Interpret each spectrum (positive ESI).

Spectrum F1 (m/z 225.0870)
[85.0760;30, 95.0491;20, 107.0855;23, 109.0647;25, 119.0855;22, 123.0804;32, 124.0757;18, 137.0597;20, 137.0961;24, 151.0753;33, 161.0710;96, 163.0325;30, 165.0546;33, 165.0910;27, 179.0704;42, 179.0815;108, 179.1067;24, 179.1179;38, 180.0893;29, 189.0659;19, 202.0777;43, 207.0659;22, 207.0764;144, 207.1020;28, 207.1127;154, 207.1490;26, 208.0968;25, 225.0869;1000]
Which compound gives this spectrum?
Ion formula probably C10H13N2O4+. Confidence 0.72. RT 2.9 min.
Peak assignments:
  225.0869: C10H13N2O4+ (precursor)
  207.0764: C10H11N2O3+
  189.0659: C10H9N2O2+
  180.0893: C9H12N2O2+•
  179.0815: C9H11N2O2+
  165.0546: C9H9O3+
  161.0710: C9H9N2O+
  151.0753: C9H11O2+
  137.0597: C8H9O2+
  124.0757: C7H10NO+
  119.0855: C9H11+
  109.0647: C7H9O+
  107.0855: C8H11+
  95.0491: C6H7O+
  85.0760: C4H9N2+

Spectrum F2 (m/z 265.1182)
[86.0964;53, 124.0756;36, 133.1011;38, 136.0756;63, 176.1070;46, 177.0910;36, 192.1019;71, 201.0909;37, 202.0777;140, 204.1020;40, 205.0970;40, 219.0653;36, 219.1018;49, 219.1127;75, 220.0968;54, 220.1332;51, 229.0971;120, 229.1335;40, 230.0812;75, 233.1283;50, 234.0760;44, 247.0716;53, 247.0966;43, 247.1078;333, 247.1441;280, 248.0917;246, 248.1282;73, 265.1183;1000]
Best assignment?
Ion formula probably C13H17N2O4+. Confidence 0.88. RT 2.7 min.
Peak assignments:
  265.1183: C13H17N2O4+ (precursor)
  248.0917: C13H14NO4+
  247.1078: C13H15N2O3+
  234.0760: C12H12NO4+
  230.0812: C13H12NO3+
  229.0971: C13H13N2O2+
  220.0968: C12H14NO3+
  219.1127: C12H15N2O2+
  219.0653: C12H11O4+
  205.0970: C11H13N2O2+
  204.1020: C12H14NO2+
  192.1019: C11H14NO2+
  177.0910: C11H13O2+
  176.1070: C11H14NO+
  136.0756: C8H10NO+
  133.1011: C10H13+
  124.0756: C7H10NO+
  86.0964: C5H12N+

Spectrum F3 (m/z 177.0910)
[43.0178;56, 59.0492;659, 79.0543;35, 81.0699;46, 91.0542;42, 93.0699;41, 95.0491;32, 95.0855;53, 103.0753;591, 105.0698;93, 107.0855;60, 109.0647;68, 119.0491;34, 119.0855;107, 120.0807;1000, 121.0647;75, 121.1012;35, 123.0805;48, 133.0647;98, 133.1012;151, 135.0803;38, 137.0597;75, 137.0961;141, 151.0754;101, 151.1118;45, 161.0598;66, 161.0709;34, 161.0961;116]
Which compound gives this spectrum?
Neutral losses: CO2 to 133.1012. By mass alone: 151.0754 C9H11O2+, 137.0597 C8H9O2+, 133.1012 C10H13+, 121.0647 C8H9O+, 120.0807 C8H10N+, 119.0855 C9H11+, 109.0647 C7H9O+, 107.0855 C8H11+, 105.0698 C8H9+, 95.0855 C7H11+, 59.0492 C3H7O+, 43.0178 C2H3O+. RT 2.8 min.

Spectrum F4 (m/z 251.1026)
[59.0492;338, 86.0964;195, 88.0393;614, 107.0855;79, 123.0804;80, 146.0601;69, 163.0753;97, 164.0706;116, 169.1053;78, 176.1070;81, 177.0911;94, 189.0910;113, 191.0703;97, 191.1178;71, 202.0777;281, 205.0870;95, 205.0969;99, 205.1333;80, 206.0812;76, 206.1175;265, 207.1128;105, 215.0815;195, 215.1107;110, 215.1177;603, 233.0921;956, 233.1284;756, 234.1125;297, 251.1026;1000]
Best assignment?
Composition C12H15N2O4+; not identified further. RT 2.6 min.

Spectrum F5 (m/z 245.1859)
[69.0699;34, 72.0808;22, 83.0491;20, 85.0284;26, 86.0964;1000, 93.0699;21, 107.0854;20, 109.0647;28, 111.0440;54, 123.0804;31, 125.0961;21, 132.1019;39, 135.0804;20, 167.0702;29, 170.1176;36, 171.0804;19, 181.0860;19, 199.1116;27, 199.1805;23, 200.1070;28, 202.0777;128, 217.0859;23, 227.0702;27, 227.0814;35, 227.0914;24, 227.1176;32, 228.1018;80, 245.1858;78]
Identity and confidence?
[M+H]+ of C12H24N2O3; a weak lead is Leucylleucine, CC(C)CC(N)C(=O)NC(CC(C)C)C(=O)O or something close to it. Likely class: Carboxylic acids and derivatives. Confidence 0.55. RT 2.9 min.
Structure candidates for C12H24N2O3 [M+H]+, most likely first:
  Leucylleucine, CC(C)CC(N)C(=O)NC(CC(C)C)C(=O)O, p=0.11
  H-Leu-Ile-OH, CCC(C)C(NC(=O)C(N)CC(C)C)C(=O)O, p=0.05
  not listed, p=0.84
Peak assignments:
  245.1858: C12H25N2O3+ (precursor)
  111.0440: C6H7O2+
  86.0964: C5H12N+

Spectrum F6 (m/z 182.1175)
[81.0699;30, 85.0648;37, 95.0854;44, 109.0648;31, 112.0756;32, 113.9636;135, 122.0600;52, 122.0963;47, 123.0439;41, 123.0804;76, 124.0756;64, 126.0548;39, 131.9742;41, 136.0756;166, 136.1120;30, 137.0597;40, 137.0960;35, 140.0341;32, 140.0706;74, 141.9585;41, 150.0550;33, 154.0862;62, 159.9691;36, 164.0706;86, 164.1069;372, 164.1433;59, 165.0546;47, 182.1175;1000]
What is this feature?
C10H16NO2+; most likely C10H15NO2 as [M+H]+. No structure assigned. Confidence 0.83. RT 2.6 min.
Peak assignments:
  182.1175: C10H16NO2+ (precursor)
  164.1069: C10H14NO+
  154.0862: C8H12NO2+
  140.0706: C7H10NO2+
  137.0597: C8H9O2+
  136.1120: C9H14N+
  136.0756: C8H10NO+
  126.0548: C6H8NO2+
  124.0756: C7H10NO+
  123.0439: C7H7O2+
  122.0963: C8H12N+
  122.0600: C7H8NO+
  112.0756: C6H10NO+
  109.0648: C7H9O+
  95.0854: C7H11+
  85.0648: C5H9O+
  81.0699: C6H9+

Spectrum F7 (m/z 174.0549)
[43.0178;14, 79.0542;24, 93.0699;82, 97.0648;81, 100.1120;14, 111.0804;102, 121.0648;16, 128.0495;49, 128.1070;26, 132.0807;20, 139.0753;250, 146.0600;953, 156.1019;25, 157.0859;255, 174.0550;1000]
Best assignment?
[M+H]+ of C10H7NO2; a weak lead is 2-quinolinecarboxylic acid, O=C(O)c1ccc2ccccc2n1 or something close to it. Confidence 0.51. RT 2.8 min.
Structure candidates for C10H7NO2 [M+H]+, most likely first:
  2-quinolinecarboxylic acid, O=C(O)c1ccc2ccccc2n1, p=0.45
  not listed, p=0.55
Peak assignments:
  174.0550: C10H8NO2+ (precursor)
  146.0600: C9H8NO+
  128.0495: C9H6N+

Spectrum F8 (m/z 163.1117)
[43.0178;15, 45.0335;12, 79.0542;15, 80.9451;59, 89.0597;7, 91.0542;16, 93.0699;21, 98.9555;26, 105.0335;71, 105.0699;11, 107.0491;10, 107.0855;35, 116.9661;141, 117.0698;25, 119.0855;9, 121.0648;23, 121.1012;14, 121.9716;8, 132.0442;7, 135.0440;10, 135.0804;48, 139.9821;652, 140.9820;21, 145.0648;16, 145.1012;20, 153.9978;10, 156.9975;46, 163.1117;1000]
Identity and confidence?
Ion formula probably C11H15O+. RT 2.6 min.

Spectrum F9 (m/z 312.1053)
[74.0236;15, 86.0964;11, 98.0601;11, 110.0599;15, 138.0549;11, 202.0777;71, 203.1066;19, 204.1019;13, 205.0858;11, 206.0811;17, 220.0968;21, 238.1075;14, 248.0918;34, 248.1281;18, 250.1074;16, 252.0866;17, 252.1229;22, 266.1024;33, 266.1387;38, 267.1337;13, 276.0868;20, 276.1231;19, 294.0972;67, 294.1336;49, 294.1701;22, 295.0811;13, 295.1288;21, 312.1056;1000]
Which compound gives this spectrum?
Composition C12H19NNaO7+; not identified further. This ion alone may not settle the call. RT 2.5 min.

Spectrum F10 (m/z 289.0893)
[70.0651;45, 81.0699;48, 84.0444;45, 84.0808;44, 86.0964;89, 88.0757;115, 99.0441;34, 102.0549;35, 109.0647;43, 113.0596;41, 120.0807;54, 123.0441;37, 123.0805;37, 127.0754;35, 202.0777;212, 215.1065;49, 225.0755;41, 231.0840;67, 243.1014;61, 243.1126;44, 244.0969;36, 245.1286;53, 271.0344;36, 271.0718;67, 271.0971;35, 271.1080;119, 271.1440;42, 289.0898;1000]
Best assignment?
By mass alone: 127.0754 C7H11O2+, 123.0441 C7H7O2+, 113.0596 C6H9O2+, 109.0647 C7H9O+, 102.0549 C4H8NO2+, 99.0441 C5H7O2+, 88.0757 C4H10NO+, 86.0964 C5H12N+, 84.0808 C5H10N+, 84.0444 C4H6NO+, 81.0699 C6H9+, 70.0651 C4H8N+. RT 2.5 min.

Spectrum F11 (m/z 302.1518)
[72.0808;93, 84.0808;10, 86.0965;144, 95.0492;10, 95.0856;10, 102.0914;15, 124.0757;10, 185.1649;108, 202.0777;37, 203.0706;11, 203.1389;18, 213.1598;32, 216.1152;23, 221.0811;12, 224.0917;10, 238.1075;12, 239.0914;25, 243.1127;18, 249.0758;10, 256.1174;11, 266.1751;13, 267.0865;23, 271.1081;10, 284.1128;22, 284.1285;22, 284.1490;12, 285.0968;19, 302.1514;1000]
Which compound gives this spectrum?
By mass alone: 124.0757 C7H10NO+, 102.0914 C5H12NO+, 95.0856 C7H11+, 95.0492 C6H7O+, 86.0965 C5H12N+, 84.0808 C5H10N+, 72.0808 C4H10N+. RT 2.9 min.

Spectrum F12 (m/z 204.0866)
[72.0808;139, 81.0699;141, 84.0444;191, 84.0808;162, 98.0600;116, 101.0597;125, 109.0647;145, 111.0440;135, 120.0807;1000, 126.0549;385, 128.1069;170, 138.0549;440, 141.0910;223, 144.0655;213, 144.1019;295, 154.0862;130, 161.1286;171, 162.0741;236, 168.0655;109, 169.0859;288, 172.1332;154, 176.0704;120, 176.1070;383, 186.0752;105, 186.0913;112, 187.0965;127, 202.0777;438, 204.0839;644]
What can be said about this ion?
Composition C8H14NO5+; not identified further. RT 2.4 min.

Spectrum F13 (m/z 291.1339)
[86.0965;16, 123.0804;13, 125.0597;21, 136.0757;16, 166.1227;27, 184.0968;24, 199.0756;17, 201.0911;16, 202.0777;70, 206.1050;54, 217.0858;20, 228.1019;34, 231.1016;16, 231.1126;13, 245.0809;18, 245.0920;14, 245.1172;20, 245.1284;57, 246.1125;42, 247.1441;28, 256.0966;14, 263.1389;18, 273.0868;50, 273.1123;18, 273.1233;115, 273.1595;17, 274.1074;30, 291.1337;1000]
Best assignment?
C15H19N2O4+; most likely C15H18N2O4 as [M+H]+. No structure assigned. Confidence 0.72. RT 2.4 min.
Peak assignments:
  291.1337: C15H19N2O4+ (precursor)
  274.1074: C15H16NO4+
  273.1233: C15H17N2O3+
  263.1389: C14H19N2O3+
  256.0966: C15H14NO3+
  247.1441: C14H19N2O2+
  246.1125: C14H16NO3+
  245.1284: C14H17N2O2+
  245.0920: C13H13N2O3+
  245.0809: C14H13O4+
  231.1126: C13H15N2O2+
  231.1016: C14H15O3+
  228.1019: C14H14NO2+
  217.0858: C13H13O3+
  206.1050: C11H14N2O2+•
  201.0911: C13H13O2+
  199.0756: C13H11O2+
  184.0968: C9H14NO3+
  166.1227: C10H16NO+
  136.0757: C8H10NO+
  125.0597: C7H9O2+
  86.0965: C5H12N+

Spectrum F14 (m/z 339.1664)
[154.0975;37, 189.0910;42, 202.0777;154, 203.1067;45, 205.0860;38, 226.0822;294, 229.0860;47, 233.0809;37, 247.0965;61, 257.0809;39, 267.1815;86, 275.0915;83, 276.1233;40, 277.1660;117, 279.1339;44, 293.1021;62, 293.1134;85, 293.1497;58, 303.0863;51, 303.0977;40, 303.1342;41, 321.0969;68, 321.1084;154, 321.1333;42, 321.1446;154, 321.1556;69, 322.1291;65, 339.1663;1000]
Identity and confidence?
Ion formula probably C15H23N4O5+. The call may need more than this one scan. Confidence 0.60. RT 2.7 min.
Structure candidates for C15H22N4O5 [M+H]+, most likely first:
  CC(C)CC(NC(=O)C1OC1C(=O)O)C(=O)NCCc1cnc[nH]1 (in silico), p=0.11
  not listed, p=0.89
Peak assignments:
  339.1663: C15H23N4O5+ (precursor)
  321.1556: C15H21N4O4+
  293.1134: C14H17N2O5+
  279.1339: C14H19N2O4+
  277.1660: C14H21N4O2+
  267.1815: C13H23N4O2+
  233.0809: C13H13O4+
  226.0822: C9H12N3O4+
  205.0860: C12H13O3+
  203.1067: C13H15O2+
  189.0910: C12H13O2+
  154.0975: C7H12N3O+

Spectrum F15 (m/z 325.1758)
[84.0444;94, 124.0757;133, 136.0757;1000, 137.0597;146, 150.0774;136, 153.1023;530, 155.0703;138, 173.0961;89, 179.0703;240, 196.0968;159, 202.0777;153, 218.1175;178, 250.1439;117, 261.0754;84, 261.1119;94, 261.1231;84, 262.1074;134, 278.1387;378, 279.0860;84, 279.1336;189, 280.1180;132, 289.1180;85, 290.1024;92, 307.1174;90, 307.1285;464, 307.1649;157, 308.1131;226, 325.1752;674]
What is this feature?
Ion formula probably C16H25N2O5+. Confidence 0.60. RT 2.8 min.
Peak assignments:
  325.1752: C16H25N2O5+ (precursor)
  307.1649: C16H23N2O4+
  280.1180: C14H18NO5+
  279.1336: C14H19N2O4+
  278.1387: C15H20NO4+
  262.1074: C14H16NO4+
  261.1231: C14H17N2O3+
  261.1119: C15H17O4+
  250.1439: C14H20NO3+
  218.1175: C13H16NO2+
  196.0968: C10H14NO3+
  179.0703: C10H11O3+
  173.0961: C12H13O+
  155.0703: C8H11O3+
  153.1023: C8H13N2O+
  137.0597: C8H9O2+
  136.0757: C8H10NO+
  124.0757: C7H10NO+
  84.0444: C4H6NO+

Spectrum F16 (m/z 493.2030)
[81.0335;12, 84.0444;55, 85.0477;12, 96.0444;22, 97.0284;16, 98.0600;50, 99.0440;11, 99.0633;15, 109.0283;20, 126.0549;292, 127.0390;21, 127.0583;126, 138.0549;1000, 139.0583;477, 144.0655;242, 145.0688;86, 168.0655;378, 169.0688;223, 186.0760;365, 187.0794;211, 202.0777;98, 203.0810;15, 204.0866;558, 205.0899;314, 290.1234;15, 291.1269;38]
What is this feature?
C20H33N2O12+; most likely C20H32N2O12 as [M+H]+. No structure assigned. Likely class: Organooxygen compounds. Confidence 0.77. RT 2.3 min.
Peak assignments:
  204.0866: C8H14NO5+
  186.0760: C8H12NO4+
  168.0655: C8H10NO3+
  144.0655: C6H10NO3+
  138.0549: C7H8NO2+
  126.0549: C6H8NO2+
  98.0600: C5H8NO+
  84.0444: C4H6NO+

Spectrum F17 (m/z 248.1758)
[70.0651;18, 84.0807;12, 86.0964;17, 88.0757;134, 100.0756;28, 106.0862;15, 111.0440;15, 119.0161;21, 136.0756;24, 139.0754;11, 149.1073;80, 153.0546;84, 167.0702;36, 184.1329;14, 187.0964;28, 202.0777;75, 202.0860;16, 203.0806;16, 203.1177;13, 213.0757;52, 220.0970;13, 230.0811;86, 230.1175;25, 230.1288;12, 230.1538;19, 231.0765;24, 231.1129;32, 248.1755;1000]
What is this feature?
By mass alone: 149.1073 C9H13N2+, 136.0756 C8H10NO+, 100.0756 C5H10NO+, 88.0757 C4H10NO+, 86.0964 C5H12N+, 84.0807 C5H10N+, 70.0651 C4H8N+. RT 2.5 min.

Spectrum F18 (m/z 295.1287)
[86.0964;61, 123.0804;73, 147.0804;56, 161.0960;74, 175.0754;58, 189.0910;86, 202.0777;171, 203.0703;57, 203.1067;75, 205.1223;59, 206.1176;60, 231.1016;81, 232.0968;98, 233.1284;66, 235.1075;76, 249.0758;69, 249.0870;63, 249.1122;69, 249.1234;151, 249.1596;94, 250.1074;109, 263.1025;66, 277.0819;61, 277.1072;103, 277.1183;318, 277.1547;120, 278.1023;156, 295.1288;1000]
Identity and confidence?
C14H19N2O5+; most likely C14H18N2O5 as [M+H]+. No structure assigned. Confidence 0.84. RT 2.8 min.
Structure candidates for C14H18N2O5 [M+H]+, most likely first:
  NC(=O)CCC(NC(Cc1ccccc1)C(=O)O)C(=O)O, p=0.45
  Aspartame, COC(=O)C(Cc1ccccc1)NC(=O)C(N)CC(=O)O, p=0.21
  NC(=O)CCC(C(=O)O)N1C(=O)C2C3CCC(C3)C2C1=O, p=0.04
  Glutamylphenylalanine, NC(CCC(=O)NC(Cc1ccccc1)C(=O)O)C(=O)O, p=0.04
  not listed, p=0.26
Peak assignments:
  295.1288: C14H19N2O5+ (precursor)
  278.1023: C14H16NO5+
  277.1183: C14H17N2O4+
  263.1025: C13H15N2O4+
  250.1074: C13H16NO4+
  249.1234: C13H17N2O3+
  249.0870: C12H13N2O4+
  249.0758: C13H13O5+
  235.1075: C12H15N2O3+
  233.1284: C13H17N2O2+
  232.0968: C13H14NO3+
  206.1176: C12H16NO2+
  205.1223: C13H17O2+
  203.1067: C13H15O2+
  203.0703: C12H11O3+
  189.0910: C12H13O2+
  175.0754: C11H11O2+
  161.0960: C11H13O+
  147.0804: C10H11O+
  86.0964: C5H12N+

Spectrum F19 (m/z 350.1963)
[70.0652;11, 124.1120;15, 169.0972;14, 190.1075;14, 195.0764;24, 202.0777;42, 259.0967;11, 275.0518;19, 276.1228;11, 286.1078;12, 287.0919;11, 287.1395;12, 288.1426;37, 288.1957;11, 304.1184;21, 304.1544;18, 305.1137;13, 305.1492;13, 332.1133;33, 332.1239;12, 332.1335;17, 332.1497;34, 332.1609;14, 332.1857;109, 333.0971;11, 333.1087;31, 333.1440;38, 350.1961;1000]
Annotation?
Ion formula probably C19H28NO5+. RT 2.8 min.

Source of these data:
Acquired on: Orbitrap Exploris 120
Preparation in this study: Positive mode LC-MS/MS on an Orbitrap Exploris 120, data-dependent MS2 acquisition.
Method: positive mode, MS2, Orbitrap Exploris 120
Material: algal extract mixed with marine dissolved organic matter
Project: DOM Interlab LCMS Study - Lab 19
